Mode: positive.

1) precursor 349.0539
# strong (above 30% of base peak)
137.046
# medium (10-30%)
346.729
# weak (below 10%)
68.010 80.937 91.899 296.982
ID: [M+H]+ of C10H13N4O8P; a weak lead is Inosine-5'-monophosphate, O=c1nc[nH]c2c1ncn2C1OC(COP(=O)(O)O)C(O)C1O or something close to it. Confidence 0.69. Retention 12.7 min. Energy setting: 50.
Ranked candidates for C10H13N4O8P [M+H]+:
- 34% Inosine-5'-monophosphate, O=c1nc[nH]c2c1ncn2C1OC(COP(=O)(O)O)C(O)C1O
- 66% not listed
Peaks:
- 137.046 = C5H5N4O+

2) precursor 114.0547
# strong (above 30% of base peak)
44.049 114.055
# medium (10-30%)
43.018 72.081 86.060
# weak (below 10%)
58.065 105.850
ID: Composition C5H8NO2+; not identified further. Confidence 1.00. The spectrum may be mixed. Retention 12.8 min. Energy setting: 50.
Ranked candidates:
- 27% N-acetylalanine, CC(=O)NC(C)C(=O)O as [M+H-H2O]+
- 4% 1-methylpyrrole-2,4-diol, Cn1cc(O)cc1O as [M+H]+
- 69% not listed
Peaks:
- 43.018 = C2H3O+ loss of C3H5NO
- 44.049 = C2H6N+ loss of C3H2O2
- 58.065 = C3H8N+ loss of C2O2
- 86.060 = C4H8NO+ loss of CO
- 114.055 = precursor

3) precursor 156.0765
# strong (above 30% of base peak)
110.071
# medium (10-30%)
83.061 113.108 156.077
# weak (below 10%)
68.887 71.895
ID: Ion C6H10N3O2+, likely [M+H]+ of C6H9N3O2; structure open. Confidence 0.83. Retention 12.7 min. Energy setting: 50.
Ranked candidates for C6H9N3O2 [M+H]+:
- 37% histidine, NC(Cc1c[nH]cn1)C(=O)O
- 63% not listed
Peaks:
- 83.061 = C4H7N2+ loss of C2H3NO2
- 110.071 = C5H8N3+ loss of CH2O2
- 156.077 = precursor

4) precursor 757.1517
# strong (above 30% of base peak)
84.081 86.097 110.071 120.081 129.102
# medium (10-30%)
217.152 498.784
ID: Small ions: 129.102 C6H13N2O+, 120.081 C8H10N+, 110.071 C5H8N3+, 86.097 C5H12N+, 84.081 C5H10N+. Commonly read as 120.081 (phenylalanine immonium), 110.071 (histidine immonium), 86.097 (leucine or isoleucine immonium), though other structures fit. No formula scored well. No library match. The spectrum may be mixed. Retention 12.7 min. Energy setting: 50.

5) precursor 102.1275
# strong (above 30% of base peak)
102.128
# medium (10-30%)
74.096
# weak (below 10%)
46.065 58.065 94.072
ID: Likely Triethylamine, CCN(CC)CC (C6H15N, [M+H]+). Class: Organonitrogen compounds. Confidence 0.71. Retention 12.7 min. Energy setting: 50.
Ranked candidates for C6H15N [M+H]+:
- 71% Triethylamine, CCN(CC)CC
- 29% not listed
Peaks:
- 46.065 = C2H8N+ loss of C4H8
- 58.065 = C3H8N+ loss of C3H8
- 74.096 = C4H12N+ loss of C2H4
- 102.128 = precursor

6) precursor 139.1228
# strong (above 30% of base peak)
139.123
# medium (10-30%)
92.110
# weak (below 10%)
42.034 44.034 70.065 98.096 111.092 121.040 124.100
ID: Composition C8H15N2+; not identified further. Confidence 1.00. Retention 12.7 min. Energy setting: 50.
Peaks:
- 42.034 = C2H4N+ loss of C6H11N
- 70.065 = C4H8N+ loss of C4H7N
- 98.096 = C6H12N+ loss of C2H3N
- 111.092 = C6H11N2+ loss of C2H4
- 139.123 = precursor

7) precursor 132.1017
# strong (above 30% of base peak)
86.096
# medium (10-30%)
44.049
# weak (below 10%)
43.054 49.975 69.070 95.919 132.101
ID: [M+H]+ of C6H13NO2; probably Leucine, CC(C)CC(N)C(=O)O or a near isomer. Class: Carboxylic acids and derivatives. Confidence 0.82. Retention 12.7 min. Energy setting: 50.
Ranked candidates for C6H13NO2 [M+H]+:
- 82% Leucine, CC(C)CC(N)C(=O)O
- 18% not listed
Peaks:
- 43.054 = C3H7+ loss of C3H7NO2
- 44.049 = C2H6N+ loss of C4H8O2
- 69.070 = C5H9+ loss of CH5NO2
- 86.096 = C5H12N+ loss of CH2O2
- 132.101 = precursor

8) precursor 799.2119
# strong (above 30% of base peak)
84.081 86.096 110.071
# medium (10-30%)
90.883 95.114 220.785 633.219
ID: Small ions: 110.071 C5H8N3+, 86.096 C5H12N+, 84.081 C5H10N+. Commonly read as 110.071 (histidine immonium), 86.096 (leucine or isoleucine immonium), 84.081 (lysine or pipecolate immonium), though other structures fit. No formula scored well. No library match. The spectrum may be mixed. Retention 12.7 min. Energy setting: 50.

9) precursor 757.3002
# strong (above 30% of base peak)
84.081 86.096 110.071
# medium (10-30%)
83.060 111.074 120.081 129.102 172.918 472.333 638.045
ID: Small ions: 129.102 C6H13N2O+, 110.071 C5H8N3+, 86.096 C5H12N+, 84.081 C5H10N+, 83.060 C4H7N2+. Commonly read as 110.071 (histidine immonium), 86.096 (leucine or isoleucine immonium), 84.081 (lysine or pipecolate immonium), though other structures fit. No formula scored well. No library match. The spectrum may be mixed. Retention 12.8 min. Energy setting: 50.

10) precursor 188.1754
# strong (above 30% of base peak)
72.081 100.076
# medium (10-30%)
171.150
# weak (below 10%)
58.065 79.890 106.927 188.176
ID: [M+H]+ of C9H21N3O; best candidate, uncertain: N1-Acetylspermidine, CC(=O)NCCCNCCCCN. Class: Carboximidic acids and derivatives. Confidence 0.51. Retention 12.7 min. Energy setting: 50.
Ranked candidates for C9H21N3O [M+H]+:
- 51% N1-Acetylspermidine, CC(=O)NCCCNCCCCN
- 6% N8-Acetylspermidine, CC(=O)NCCCCNCCCN
- 43% not listed
Peaks:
- 58.065 = C3H8N+ loss of C6H14N2O
- 72.081 = C4H10N+ loss of C5H12N2O
- 100.076 = C5H10NO+ loss of C4H12N2
- 171.150 = C9H19N2O+ loss of NH3
- 188.176 = precursor

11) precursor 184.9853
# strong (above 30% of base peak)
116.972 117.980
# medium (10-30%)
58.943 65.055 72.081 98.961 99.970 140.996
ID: Likely inorganic or metal-containing ion. Confidence 0.80. Retention 12.7 min. Energy setting: 50.

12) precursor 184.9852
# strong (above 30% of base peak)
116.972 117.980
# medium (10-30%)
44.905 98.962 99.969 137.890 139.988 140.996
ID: Likely inorganic or metal-containing ion. Confidence 0.80. Retention 12.7 min. Energy setting: 50.

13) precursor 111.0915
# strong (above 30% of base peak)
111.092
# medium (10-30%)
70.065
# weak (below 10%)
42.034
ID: Composition C6H11N2+; not identified further. This scan alone may not settle the call. Confidence 0.97. Retention 12.7 min. Energy setting: 50.
Peaks:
- 42.034 = C2H4N+ loss of C4H7N
- 70.065 = C4H8N+ loss of C2H3N
- 111.092 = precursor

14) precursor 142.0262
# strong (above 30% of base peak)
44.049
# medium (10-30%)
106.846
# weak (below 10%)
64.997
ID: [M+H]+ of C2H8NO4P; best candidate, uncertain: Ethanolamine phosphate, NCCOP(=O)(O)O. Confidence 0.63. Retention 12.7 min. Energy setting: 50.
Ranked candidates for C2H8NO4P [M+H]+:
- 63% Ethanolamine phosphate, NCCOP(=O)(O)O
- 37% not listed
Peaks:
- 44.049 = C2H6N+ loss of H3PO4

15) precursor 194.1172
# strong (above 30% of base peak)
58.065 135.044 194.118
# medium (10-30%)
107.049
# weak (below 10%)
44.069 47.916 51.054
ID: Precursor loses C3H9N to 135.044. Small ions: 107.049 C7H7O+, 58.065 C3H8N+. No formula scored well. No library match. Retention 12.7 min. Energy setting: 50.

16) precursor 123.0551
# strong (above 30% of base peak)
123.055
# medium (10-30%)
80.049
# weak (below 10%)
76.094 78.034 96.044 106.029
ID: Likely Nicotinamide, NC(=O)c1cccnc1 (C6H6N2O, [M+H]+). Confidence 0.71. Retention 12.7 min. Energy setting: 50.
Ranked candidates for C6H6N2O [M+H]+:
- 71% Nicotinamide, NC(=O)c1cccnc1
- 29% not listed
Peaks:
- 78.034 = C5H4N+ loss of CH3NO
- 80.049 = C5H6N+ loss of HNCO
- 96.044 = C5H6NO+ loss of HCN
- 106.029 = C6H4NO+ loss of NH3
- 123.055 = precursor

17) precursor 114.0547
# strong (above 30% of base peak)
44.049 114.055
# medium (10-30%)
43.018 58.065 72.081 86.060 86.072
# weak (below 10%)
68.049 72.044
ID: Composition C5H8NO2+; not identified further. Confidence 1.00. The spectrum may be mixed. Retention 12.7 min. Energy setting: 50.
Ranked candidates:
- 27% N-acetylalanine, CC(=O)NC(C)C(=O)O as [M+H-H2O]+
- 4% 1-methylpyrrole-2,4-diol, Cn1cc(O)cc1O as [M+H]+
- 69% not listed
Peaks:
- 43.018 = C2H3O+ loss of C3H5NO
- 44.049 = C2H6N+ loss of C3H2O2
- 58.065 = C3H8N+ loss of C2O2
- 68.049 = C4H6N+ loss of CH2O2
- 72.044 = C3H6NO+ loss of C2H2O
- 86.060 = C4H8NO+ loss of CO
- 114.055 = precursor

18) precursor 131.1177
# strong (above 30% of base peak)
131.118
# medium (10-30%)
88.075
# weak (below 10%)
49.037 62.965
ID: Ion C6H15N2O+, likely [M+H]+ of C6H14N2O; structure open. Confidence 0.80. Retention 12.7 min. Energy setting: 50.
Peaks:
- 88.075 = C4H10NO+ loss of C2H5N
- 131.118 = precursor

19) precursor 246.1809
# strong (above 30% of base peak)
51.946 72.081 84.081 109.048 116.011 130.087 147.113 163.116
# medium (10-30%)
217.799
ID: Ion C11H24N3O3+, likely [M+H]+ of C11H23N3O3; structure open. Class: Carboxylic acids and derivatives. Confidence 0.73. Retention 12.7 min. Energy setting: 50.
Ranked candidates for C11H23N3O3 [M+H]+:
- 42% Valyllysine, CC(C)C(N)C(=O)NC(CCCCN)C(=O)O
- 58% not listed
Peaks:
- 72.081 = C4H10N+ loss of C7H14N2O3
- 84.081 = C5H10N+ loss of C6H14N2O3
- 147.113 = C6H15N2O2+ loss of C5H9NO

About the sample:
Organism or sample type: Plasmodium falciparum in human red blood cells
Mass spectrometer: Thermo Orbitrap Exploris 240
Strain: PfD7-GFP
Treatment: vehicle (DMSO)
Time: 12 h
Health: infected
Material: red blood cells
Run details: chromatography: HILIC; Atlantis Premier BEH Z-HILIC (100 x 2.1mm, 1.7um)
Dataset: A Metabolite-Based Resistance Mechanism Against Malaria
